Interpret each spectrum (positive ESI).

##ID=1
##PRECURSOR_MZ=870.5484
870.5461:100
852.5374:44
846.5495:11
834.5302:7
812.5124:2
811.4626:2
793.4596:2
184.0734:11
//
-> Neutral losses: H2O to 852.5374, 2 H2O to 834.5302. No confident formula. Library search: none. It comes off at 161 s.

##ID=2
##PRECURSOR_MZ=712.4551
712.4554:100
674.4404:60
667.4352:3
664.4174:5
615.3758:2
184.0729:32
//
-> A weak lead: PS O-32:5, C38H66NO9P, [M+H]+. Confidence 0.55. It comes off at 164 s.
Annotated peaks: 667.4352 C37H64O8P+ (CH3NO lost); 674.4404 C35H65NO9P+ (C3H2 lost); 712.4554 C38H67NO9P+ precursor

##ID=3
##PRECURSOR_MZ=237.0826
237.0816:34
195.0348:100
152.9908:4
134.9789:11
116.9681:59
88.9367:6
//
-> Likely calcium adduct ion: CaC8H21O3S+. Confidence 0.93. It comes off at 162 s.

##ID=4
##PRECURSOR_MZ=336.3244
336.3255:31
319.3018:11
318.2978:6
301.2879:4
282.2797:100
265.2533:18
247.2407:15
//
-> Tentative composition C22H42NO+. Confidence 0.72. It comes off at 160 s.
Annotated peaks: 247.2407 C18H31+ (C4H11NO lost); 265.2533 C18H33O+ (C4H9N lost); 282.2797 C18H36NO+ (C4H6 lost); 336.3255 C22H42NO+ precursor

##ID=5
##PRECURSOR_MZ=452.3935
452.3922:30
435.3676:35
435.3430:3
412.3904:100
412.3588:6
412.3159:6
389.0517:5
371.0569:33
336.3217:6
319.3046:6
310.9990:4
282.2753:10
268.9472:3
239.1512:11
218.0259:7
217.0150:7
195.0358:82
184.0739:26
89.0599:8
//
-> Ion formula C24H54NO6+; adduct and structure open. This scan alone may not settle the call. Some main peaks are unassigned, so the spectrum may be mixed. It comes off at 161 s.

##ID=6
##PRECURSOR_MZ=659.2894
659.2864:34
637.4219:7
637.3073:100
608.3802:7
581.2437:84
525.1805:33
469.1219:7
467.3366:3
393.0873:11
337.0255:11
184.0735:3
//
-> Tentative composition C33H50NaO8P2+. Confidence 0.66. It comes off at 159 s.
Structure candidates for C33H50O8P2 [M+Na]+, most likely first: 0.48 CC(C)(C)c1ccc(OP2(=O)OCC3(CO2)COP(=O)(Oc2ccc(C(C)(C)C)cc2C(C)(C)C)OC3)c(C(C)(C)C)c1; 0.52 not listed

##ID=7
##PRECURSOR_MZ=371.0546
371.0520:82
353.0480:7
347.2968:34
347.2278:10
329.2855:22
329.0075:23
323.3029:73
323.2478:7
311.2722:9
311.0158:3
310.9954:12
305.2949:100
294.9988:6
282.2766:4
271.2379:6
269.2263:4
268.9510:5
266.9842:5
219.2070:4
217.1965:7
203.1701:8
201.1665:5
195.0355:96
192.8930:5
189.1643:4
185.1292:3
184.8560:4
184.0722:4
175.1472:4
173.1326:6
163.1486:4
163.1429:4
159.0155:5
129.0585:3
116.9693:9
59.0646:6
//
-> Neutral losses: C3H6 to 329.0075. No confident formula. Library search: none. It comes off at 165 s.

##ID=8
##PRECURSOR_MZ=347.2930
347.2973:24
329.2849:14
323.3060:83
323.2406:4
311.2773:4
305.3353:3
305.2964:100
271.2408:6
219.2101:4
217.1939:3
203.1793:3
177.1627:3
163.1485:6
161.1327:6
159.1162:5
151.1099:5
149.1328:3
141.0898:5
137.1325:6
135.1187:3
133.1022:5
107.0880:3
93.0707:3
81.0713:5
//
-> Tentative composition C23H39O2+. Some main peaks are unassigned, so the spectrum may be mixed. It comes off at 165 s.

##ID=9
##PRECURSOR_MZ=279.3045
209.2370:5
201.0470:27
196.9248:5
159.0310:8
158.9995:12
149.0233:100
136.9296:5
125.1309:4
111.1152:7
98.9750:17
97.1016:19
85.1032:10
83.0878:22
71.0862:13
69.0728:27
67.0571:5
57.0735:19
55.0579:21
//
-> Ion formula C20H39+; adduct and structure open. Some main peaks are unassigned, so the spectrum may be mixed. It comes off at 160 s.

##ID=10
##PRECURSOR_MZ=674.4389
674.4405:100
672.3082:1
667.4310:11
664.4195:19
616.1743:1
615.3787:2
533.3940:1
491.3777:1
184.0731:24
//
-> A weak lead: PS O-29:3, C35H64NO9P, [M+H]+. It comes off at 163 s.

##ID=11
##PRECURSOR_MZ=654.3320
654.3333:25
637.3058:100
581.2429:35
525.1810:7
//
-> [M+NH4]+ of C33H50O8P2; best candidate, uncertain: CC(C)(C)c1ccc(OP2(=O)OCC3(CO2)COP(=O)(Oc2ccc(C(C)(C)C)cc2C(C)(C)C)OC3)c(C(C)(C)C)c1. Confidence 0.63. It comes off at 161 s.
Structure candidates for C33H50O8P2 [M+NH4]+, most likely first: 0.63 CC(C)(C)c1ccc(OP2(=O)OCC3(CO2)COP(=O)(Oc2ccc(C(C)(C)C)cc2C(C)(C)C)OC3)c(C(C)(C)C)c1; 0.37 not listed
Annotated peaks: 525.1810 C25H35O8P2+; 581.2429 C29H43O8P2+ (C4H11N lost); 637.3058 C33H51O8P2+ (NH3 lost); 654.3333 C33H54NO8P2+ precursor

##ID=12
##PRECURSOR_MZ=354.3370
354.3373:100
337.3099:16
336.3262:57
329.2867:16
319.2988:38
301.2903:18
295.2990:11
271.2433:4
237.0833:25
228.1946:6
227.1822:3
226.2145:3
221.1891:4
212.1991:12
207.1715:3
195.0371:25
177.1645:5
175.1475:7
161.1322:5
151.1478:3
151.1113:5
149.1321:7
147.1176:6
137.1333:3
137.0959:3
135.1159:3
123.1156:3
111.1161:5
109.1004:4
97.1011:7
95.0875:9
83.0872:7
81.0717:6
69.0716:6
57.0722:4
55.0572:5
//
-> Tentative composition C22H44NO2+. Confidence 0.76. It comes off at 163 s.
Annotated peaks: 97.1011 C7H13+; 109.1004 C8H13+; 111.1161 C8H15+; 137.0959 C9H13O+; 137.1333 C10H17+; 147.1176 C11H15+; 149.1321 C11H17+; 151.1113 C10H15O+; 151.1478 C11H19+; 161.1322 C12H17+; 175.1475 C13H19+; 177.1645 C13H21+; 228.1946 C13H26NO2+; 295.2990 C20H39O+ (C2H5NO lost); 301.2903 C22H37+ (2 H2O + NH3 lost); 319.2988 C22H39O+ (H2O + NH3 lost); 336.3262 C22H42NO+ (H2O lost); 337.3099 C22H41O2+ (NH3 lost); 354.3373 C22H44NO2+ precursor

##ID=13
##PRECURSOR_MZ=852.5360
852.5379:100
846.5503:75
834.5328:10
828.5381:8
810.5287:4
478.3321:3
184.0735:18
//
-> Tentative composition C46H79NO11P+. It comes off at 161 s.

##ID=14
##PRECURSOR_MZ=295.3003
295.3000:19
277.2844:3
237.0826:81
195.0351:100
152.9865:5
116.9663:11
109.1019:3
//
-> Ion formula C20H39O+; adduct and structure open. May be an in-source fragment. Some main peaks are unassigned, so the spectrum may be mixed. It comes off at 162 s.

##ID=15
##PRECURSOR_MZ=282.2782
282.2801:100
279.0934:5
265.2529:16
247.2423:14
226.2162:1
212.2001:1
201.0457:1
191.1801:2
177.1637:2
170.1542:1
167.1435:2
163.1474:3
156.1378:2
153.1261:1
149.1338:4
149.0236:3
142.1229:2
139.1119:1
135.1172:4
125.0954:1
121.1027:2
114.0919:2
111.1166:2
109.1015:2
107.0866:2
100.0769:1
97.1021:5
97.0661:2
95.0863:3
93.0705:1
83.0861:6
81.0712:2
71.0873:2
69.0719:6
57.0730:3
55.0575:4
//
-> C18H36NO+; most likely C18H35NO as [M+H]+. No structure assigned. Likely class: Fatty Acyls. Confidence 0.87. It comes off at 160 s.
Annotated peaks: 83.0861 C6H11+; 93.0705 C7H9+; 95.0863 C7H11+; 97.1021 C7H13+; 109.1015 C8H13+; 111.1166 C8H15+; 114.0919 C6H12NO+; 125.0954 C8H13O+; 135.1172 C10H15+; 139.1119 C9H15O+; 142.1229 C8H16NO+; 156.1378 C9H18NO+; 167.1435 C11H19O+; 170.1542 C10H20NO+; 212.2001 C13H26NO+ (C5H10 lost); 226.2162 C14H28NO+ (C4H8 lost); 247.2423 C18H31+ (H2O + NH3 lost); 265.2529 C18H33O+ (NH3 lost); 282.2801 C18H36NO+ precursor

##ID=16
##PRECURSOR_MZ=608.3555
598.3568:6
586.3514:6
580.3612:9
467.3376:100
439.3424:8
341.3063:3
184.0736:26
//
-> Tentative composition C29H55NO10P+. Confidence 0.53. It comes off at 158 s.
Annotated peaks: 439.3424 C26H47O5+; 467.3376 C27H47O6+; 580.3612 C28H55NO9P+ (CO lost)

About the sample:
Organism or sample type: Rattus norvegicus
Preparation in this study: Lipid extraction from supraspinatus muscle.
This injection: material: supraspinatus muscle; setting: left shoulder; health: rotator cuff tear; time: 0 days after surgery
Project: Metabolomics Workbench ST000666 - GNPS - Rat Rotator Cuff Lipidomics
